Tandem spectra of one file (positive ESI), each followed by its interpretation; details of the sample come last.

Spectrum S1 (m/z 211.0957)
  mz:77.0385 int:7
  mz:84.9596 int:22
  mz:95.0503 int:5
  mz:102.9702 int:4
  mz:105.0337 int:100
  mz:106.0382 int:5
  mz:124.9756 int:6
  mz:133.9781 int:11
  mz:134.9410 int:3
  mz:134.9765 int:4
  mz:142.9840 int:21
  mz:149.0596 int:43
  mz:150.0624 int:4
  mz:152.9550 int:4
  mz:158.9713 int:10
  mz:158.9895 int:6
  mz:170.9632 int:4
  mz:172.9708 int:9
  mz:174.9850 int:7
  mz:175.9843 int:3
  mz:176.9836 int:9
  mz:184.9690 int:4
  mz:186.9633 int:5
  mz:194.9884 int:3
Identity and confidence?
Likely 2-(2-Hydroxyethoxy)ethyl benzoate, O=C(OCCOCCO)c1ccccc1 (C11H14O4, [M+H]+). Class: Benzene and substituted derivatives. Confidence 0.72. Retention time: 36 s.
Chance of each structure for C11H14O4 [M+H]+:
- 2-(2-Hydroxyethoxy)ethyl benzoate, O=C(OCCOCCO)c1ccccc1 0.72
- something else 0.28

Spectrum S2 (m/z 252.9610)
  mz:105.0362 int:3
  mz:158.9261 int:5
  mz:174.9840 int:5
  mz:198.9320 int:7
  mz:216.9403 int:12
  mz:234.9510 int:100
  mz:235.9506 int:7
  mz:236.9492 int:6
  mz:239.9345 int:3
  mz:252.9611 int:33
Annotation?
Likely inorganic or metal-containing ion. Confidence 0.80. Retention time: 37 s.

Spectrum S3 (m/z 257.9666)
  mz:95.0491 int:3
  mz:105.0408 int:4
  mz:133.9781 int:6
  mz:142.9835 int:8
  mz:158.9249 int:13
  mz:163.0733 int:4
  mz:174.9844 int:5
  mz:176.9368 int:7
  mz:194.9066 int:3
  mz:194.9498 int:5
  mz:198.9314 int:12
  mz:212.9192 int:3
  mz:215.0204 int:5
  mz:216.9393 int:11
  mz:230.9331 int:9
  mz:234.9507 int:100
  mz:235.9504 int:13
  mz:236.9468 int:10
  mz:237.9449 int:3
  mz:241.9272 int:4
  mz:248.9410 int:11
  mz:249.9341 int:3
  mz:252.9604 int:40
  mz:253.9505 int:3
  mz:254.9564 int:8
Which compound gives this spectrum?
Likely inorganic or metal-containing ion. Confidence 0.80. Retention time: 37 s.

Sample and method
Instrument: impact
Run type: blank
Method: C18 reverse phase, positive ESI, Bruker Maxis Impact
Study: SEED Grants - - Fecal
Keywords: GNPS, SEED Grants, Metabolomics, Fecal
